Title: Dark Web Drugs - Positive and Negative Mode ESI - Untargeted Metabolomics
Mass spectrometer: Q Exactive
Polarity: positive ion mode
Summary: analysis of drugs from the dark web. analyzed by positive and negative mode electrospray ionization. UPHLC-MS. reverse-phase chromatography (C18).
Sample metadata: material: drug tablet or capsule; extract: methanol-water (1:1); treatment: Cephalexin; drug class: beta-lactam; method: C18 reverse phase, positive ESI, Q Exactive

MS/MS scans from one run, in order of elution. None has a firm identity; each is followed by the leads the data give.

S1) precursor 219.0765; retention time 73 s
58.0292=4 [C2H4NO+] | 91.0445=4 | 106.0651=100 [C7H8N+] | 135.0490=4 | 141.0293=35 [C5H5N2O3+] | 146.0602=5 [C9H8NO+] | 148.0753=6 [C9H10NO+] | 157.8940=5 | 173.0703=6 [C10H9N2O+] | 174.0551=19 [C10H8NO2+] | 191.0807=11 [C10H11N2O2+] | 195.9420=5 | 201.0645=6 | 219.0768=45 [precursor]
Result: [M+H]+ of C11H10N2O3; a weak lead is 3,6-dioxo-5-phenylpiperazine-2-carbaldehyde, O=CC1NC(=O)C(c2ccccc2)NC1=O or something close to it. Estimated probability 0.64.
Structure candidates for C11H10N2O3 [M+H]+, most likely first: 3,6-dioxo-5-phenylpiperazine-2-carbaldehyde, O=CC1NC(=O)C(c2ccccc2)NC1=O (64%); something else (36%)

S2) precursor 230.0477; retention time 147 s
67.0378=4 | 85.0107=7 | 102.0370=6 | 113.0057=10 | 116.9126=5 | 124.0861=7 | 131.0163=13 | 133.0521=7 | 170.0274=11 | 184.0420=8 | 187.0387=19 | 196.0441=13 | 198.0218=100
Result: Tentative formulas, best first: C9H12NO4S+ (score 0.77, explains 67%). Top candidate: [M+H]+ of C9H11NO4S. Under C9H12NO4S+: main product ions: 198.0218 C8H8NO3S+, 184.0420 C8H10NO2S+, 170.0274 C7H8NO2S+, 131.0163 C5H7O2S+, 113.0057 C5H5OS+, 102.0370 C4H8NS+, 85.0107 C4H5S+. Mass differences fit CH4O to 198.0218, C2H4O2 to 170.0274.

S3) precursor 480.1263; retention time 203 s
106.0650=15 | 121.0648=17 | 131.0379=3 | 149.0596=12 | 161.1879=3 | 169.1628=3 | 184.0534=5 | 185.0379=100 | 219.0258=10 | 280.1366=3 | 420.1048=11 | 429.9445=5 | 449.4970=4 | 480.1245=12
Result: Tentative formulas, best first: C21H26N3O6S2+ (score 0.17, explains 77%). Mass differences fit C2H4O2 to 420.1048.

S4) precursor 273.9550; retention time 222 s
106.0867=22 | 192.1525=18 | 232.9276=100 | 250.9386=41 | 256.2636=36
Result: Tentative composition C10H3Cl2N3NaO+.
